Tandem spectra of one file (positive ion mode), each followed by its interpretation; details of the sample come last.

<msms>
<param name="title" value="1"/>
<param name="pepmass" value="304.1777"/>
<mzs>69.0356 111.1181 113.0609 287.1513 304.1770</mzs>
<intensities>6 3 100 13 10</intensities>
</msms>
Ion formula probably C14H26NO6+. RT = 664 s.
Peak assignments: 113.0609 = C6H9O2+; 287.1513 = C14H23O6+ (NH3 lost); 304.1770 = C14H26NO6+ precursor

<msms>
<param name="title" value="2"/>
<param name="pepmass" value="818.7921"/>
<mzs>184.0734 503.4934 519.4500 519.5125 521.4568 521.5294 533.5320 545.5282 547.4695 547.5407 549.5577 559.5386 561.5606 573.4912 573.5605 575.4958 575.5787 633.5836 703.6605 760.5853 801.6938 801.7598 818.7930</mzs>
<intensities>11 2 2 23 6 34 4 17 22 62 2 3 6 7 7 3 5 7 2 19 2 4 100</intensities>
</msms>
Ion formula probably C53H104NO4+. This ion alone may not settle the call. RT = 665 s

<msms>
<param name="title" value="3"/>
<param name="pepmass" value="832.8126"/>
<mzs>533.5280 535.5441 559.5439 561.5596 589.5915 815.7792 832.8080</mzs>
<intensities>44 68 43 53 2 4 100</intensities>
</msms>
Ion formula probably C54H106NO4+. This ion alone may not settle the call. RT = 673 s.
Peak assignments: 533.5280 = C36H69O2+; 535.5441 = C36H71O2+; 559.5439 = C38H71O2+; 561.5596 = C38H73O2+; 832.8080 = C54H106NO4+ precursor

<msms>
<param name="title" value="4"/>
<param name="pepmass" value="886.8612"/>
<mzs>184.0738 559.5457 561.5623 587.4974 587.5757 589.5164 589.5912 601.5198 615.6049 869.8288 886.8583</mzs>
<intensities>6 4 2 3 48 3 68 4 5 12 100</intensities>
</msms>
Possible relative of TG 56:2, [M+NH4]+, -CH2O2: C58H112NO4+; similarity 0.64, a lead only. RT = 690 s

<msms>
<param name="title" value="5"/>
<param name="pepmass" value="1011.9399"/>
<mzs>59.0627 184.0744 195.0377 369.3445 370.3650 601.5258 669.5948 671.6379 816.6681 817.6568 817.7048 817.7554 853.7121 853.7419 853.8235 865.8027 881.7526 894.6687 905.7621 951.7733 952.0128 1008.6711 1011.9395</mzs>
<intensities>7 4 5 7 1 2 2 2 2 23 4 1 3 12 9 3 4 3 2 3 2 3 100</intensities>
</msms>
Ion formula probably C65H123N2O5+. This ion alone may not settle the call. RT = 697 s

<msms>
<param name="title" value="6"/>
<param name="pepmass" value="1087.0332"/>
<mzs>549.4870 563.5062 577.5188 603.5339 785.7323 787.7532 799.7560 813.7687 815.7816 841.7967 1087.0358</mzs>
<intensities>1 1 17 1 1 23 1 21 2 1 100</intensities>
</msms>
C70H136NO6+; most likely C70H132O6 as [M+NH4]+. No structure assigned. RT = 772 s.
Peak assignments: 603.5339 = C39H71O4+; 787.7532 = C52H99O4+; 799.7560 = C53H99O4+; 813.7687 = C54H101O4+; 815.7816 = C54H103O4+; 1087.0358 = C70H136NO6+ precursor

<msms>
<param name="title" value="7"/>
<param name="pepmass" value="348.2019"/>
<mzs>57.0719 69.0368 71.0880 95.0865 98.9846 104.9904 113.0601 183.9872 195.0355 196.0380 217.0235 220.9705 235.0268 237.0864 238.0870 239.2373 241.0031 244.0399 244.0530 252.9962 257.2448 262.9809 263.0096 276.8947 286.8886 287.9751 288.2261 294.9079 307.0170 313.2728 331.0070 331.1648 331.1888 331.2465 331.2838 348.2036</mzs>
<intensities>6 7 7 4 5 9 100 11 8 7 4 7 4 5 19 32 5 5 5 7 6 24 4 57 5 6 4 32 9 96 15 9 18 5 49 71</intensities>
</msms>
Tentatively Tetraethylene glycol dimethacrylate, C=C(C)C(=O)OCCOCCOCCOCCOC(=O)C(=C)C or a related isomer (C16H26O7, [M+NH4]+). Much of the strong signal is not assigned to this ion. RT = 832 s

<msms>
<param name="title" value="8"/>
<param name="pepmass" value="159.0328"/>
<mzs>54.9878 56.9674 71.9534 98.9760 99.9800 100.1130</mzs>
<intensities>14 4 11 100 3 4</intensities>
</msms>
Likely inorganic or metal-containing ion. RT = 949 s

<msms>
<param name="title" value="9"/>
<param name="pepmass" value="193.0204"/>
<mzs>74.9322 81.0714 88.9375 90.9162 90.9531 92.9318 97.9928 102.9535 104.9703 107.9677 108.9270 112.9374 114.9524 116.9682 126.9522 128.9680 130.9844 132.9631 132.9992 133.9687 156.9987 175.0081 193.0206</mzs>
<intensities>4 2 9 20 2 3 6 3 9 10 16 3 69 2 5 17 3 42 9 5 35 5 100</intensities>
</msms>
Likely inorganic or metal-containing ion. RT = 980 s

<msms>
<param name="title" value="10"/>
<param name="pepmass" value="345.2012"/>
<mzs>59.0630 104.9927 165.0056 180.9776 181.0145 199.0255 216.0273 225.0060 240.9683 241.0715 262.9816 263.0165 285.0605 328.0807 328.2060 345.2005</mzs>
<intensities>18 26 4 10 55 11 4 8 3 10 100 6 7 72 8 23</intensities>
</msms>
The ion is C16H29N2O6+. This ion alone may not settle the call. Much of the strong signal is not assigned to this ion. RT = 1001 s

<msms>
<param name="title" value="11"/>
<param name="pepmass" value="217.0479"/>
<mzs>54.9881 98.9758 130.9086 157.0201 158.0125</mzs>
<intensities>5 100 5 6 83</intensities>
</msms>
Formula candidates: C7H10ClN4O2+ 0.16. RT = 1029 s

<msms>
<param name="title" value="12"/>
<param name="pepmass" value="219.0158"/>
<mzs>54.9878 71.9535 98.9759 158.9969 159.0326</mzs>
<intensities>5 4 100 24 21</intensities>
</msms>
Probably not a sample metabolite as such: calcium adduct ion, CaC4H9N3O5+. RT = 1032 s

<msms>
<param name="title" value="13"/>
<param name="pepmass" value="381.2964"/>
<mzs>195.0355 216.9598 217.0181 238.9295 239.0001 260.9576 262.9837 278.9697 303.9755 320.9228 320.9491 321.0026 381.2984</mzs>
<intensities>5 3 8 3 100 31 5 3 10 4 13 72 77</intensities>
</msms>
Ion formula probably C21H42NaO4+. This ion alone may not settle the call. Much of the strong signal is not assigned to this ion. RT = 1039 s

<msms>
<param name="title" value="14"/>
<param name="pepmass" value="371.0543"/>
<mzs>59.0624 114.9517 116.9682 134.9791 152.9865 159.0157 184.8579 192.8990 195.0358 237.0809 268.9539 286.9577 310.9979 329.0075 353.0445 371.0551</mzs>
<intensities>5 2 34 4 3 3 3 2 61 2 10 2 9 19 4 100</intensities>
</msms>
Likely metal adduct ion. RT = 1072 s

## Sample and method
Sample origin: Mus musculus
Study design: Male mice of three strains (BKS, BL6, BTBR) with wild-type or db/+ or ob/+ genotypes were fed a control diet or a 54% lard high-fat diet for about 32 weeks. Lipidomics of sciatic nerve was used to find lipid changes linked to diet-induced peripheral neuropathy.
Method: QTOF positive mode
Strain: BKS (C57BLKS/J)
Material: sciatic nerve
Time: 36 weeks of age
Treatment: control diet
Genotype: db/+ heterozygote
Study: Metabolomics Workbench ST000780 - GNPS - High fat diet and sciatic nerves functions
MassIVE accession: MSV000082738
